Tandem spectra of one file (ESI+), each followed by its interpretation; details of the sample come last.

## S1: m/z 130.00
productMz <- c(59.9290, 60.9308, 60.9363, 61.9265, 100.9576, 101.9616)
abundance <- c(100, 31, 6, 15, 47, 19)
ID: Reads as inorganic or metal-containing ion. Eluted at 15.7 min.

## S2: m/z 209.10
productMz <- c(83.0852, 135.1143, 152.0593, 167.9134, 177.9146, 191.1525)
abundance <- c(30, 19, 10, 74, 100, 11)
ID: Reads as inorganic or metal-containing ion. A better scan would help confirm this. Eluted at 15.7 min.

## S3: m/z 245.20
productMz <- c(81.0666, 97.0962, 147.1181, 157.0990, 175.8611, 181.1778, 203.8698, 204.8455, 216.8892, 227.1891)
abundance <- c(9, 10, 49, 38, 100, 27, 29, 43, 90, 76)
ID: Reads as inorganic or metal-containing ion. Eluted at 15.7 min.

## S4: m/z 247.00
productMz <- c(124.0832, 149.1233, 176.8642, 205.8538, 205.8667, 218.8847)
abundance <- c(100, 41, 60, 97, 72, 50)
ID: Reads as inorganic or metal-containing ion. Eluted at 15.7 min.

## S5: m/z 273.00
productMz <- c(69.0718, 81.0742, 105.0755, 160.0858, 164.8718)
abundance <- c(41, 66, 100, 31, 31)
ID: Reads as inorganic or metal-containing ion. A better scan would help confirm this. Eluted at 15.7 min.

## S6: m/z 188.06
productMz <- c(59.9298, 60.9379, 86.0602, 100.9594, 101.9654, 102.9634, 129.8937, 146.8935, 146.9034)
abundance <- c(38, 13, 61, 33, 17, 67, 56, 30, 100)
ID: Reads as inorganic or metal-containing ion. A better scan would help confirm this. Eluted at 15.7 min.

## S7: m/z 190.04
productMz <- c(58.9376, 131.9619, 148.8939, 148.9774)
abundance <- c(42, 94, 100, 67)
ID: Reads as inorganic or metal-containing ion. A better scan would help confirm this. Eluted at 15.7 min.

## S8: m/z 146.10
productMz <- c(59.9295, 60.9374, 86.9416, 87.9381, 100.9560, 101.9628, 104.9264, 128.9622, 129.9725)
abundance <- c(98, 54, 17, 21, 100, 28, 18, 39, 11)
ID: Reads as inorganic or metal-containing ion. Eluted at 15.7 min.

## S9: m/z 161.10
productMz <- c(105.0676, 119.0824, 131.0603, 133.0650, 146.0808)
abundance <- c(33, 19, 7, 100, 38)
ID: Unknown. Eluted at 15.7 min.

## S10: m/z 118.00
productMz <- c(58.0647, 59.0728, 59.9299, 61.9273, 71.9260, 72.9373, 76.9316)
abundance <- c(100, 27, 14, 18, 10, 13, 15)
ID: Reads as inorganic or metal-containing ion. A better scan would help confirm this. Eluted at 15.7 min.

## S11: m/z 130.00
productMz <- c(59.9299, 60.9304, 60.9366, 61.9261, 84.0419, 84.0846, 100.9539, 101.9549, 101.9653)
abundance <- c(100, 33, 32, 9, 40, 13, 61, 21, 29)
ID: Reads as inorganic or metal-containing ion. Eluted at 15.7 min.

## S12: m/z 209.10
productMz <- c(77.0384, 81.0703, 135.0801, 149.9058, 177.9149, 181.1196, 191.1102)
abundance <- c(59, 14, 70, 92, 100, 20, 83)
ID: Reads as inorganic or metal-containing ion. A better scan would help confirm this. Eluted at 15.7 min.

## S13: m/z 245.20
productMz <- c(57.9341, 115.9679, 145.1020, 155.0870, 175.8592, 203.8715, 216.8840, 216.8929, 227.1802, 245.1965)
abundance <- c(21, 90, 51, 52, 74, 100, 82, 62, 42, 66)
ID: Reads as inorganic or metal-containing ion. A better scan would help confirm this. Eluted at 15.7 min.

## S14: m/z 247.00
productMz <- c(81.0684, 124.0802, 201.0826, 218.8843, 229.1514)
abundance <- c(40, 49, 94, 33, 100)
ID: Reads as inorganic or metal-containing ion. A better scan would help confirm this. Eluted at 15.8 min.

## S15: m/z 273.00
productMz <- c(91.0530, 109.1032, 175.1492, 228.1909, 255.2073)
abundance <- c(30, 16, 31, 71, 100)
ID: Reads as inorganic or metal-containing ion. A better scan would help confirm this. Eluted at 15.8 min.

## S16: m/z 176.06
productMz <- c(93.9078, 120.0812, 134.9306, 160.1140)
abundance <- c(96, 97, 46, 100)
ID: Reads as inorganic or metal-containing ion. A better scan would help confirm this. Eluted at 15.8 min.

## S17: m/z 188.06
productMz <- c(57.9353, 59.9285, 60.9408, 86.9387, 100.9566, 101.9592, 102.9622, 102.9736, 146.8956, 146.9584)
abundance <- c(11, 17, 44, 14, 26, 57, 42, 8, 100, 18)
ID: Reads as inorganic or metal-containing ion. Eluted at 15.8 min.

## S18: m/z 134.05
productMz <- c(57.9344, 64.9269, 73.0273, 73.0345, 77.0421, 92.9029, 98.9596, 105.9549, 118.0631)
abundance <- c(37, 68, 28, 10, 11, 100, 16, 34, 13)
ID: Reads as inorganic or metal-containing ion. Eluted at 15.8 min.

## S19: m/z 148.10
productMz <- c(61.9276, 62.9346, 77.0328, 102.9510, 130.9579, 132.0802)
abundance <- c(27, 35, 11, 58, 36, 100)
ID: Reads as inorganic or metal-containing ion. A better scan would help confirm this. Eluted at 15.8 min.

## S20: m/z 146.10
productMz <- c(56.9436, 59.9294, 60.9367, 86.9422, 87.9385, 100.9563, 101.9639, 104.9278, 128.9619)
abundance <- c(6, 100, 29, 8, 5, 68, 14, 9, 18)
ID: Reads as inorganic or metal-containing ion. Eluted at 15.8 min.

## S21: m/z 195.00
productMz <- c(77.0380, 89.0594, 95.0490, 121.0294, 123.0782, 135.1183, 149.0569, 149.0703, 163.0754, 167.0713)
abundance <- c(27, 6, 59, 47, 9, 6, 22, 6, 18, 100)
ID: No annotation. Eluted at 15.8 min.

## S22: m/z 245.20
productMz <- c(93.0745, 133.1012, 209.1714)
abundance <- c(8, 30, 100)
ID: Reads as inorganic or metal-containing ion. A better scan would help confirm this. Eluted at 15.8 min.

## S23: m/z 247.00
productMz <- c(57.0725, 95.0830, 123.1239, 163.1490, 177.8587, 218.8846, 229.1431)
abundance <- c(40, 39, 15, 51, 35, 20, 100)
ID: Reads as inorganic or metal-containing ion. A better scan would help confirm this. Eluted at 15.8 min.

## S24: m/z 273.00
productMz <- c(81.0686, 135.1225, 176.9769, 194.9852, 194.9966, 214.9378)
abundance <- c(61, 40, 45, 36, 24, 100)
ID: Reads as inorganic or metal-containing ion. A better scan would help confirm this. Eluted at 15.8 min.

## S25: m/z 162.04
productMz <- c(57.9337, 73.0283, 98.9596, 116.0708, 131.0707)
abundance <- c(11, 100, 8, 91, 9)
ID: Low-mass fragments fit 73.0283 C3H5O2+. Eluted at 15.8 min.

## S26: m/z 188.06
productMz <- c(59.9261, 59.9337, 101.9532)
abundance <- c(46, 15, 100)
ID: Reads as inorganic or metal-containing ion. A better scan would help confirm this. Eluted at 15.8 min.

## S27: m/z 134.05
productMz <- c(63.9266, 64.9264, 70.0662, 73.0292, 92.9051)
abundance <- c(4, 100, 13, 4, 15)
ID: Reads as inorganic or metal-containing ion. Eluted at 15.8 min.

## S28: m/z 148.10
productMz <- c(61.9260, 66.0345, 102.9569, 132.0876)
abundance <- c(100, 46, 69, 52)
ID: Reads as inorganic or metal-containing ion. A better scan would help confirm this. Eluted at 15.8 min.

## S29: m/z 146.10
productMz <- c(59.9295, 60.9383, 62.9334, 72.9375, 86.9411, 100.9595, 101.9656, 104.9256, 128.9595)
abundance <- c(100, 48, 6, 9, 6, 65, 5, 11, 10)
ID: Reads as inorganic or metal-containing ion. Eluted at 15.8 min.

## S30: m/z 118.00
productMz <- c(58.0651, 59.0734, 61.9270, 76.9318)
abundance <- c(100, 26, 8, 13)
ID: Reads as inorganic or metal-containing ion. A better scan would help confirm this. Eluted at 15.8 min.

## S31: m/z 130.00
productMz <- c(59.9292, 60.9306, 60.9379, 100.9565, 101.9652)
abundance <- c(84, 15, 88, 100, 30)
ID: Reads as inorganic or metal-containing ion. Eluted at 15.8 min.

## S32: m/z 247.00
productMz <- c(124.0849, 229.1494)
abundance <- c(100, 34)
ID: Reads as inorganic or metal-containing ion. A better scan would help confirm this. Eluted at 15.8 min.

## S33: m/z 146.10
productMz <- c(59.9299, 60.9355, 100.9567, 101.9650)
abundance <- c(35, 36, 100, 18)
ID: Reads as inorganic or metal-containing ion. Eluted at 15.9 min.

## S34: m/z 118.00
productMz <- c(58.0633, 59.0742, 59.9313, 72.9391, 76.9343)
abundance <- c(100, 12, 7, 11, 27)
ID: Reads as inorganic or metal-containing ion. A better scan would help confirm this. Eluted at 15.9 min.

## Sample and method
Organism: Mus musculus
MS platform: ABI Sciex 5600 TripleTOF
Preparation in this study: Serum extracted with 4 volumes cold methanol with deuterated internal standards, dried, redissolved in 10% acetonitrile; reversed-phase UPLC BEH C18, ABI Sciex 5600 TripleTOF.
Genotype: Ahr heterozygous (Ahr+/-)
Material: serum
Treatment: none (chow diet)
Sample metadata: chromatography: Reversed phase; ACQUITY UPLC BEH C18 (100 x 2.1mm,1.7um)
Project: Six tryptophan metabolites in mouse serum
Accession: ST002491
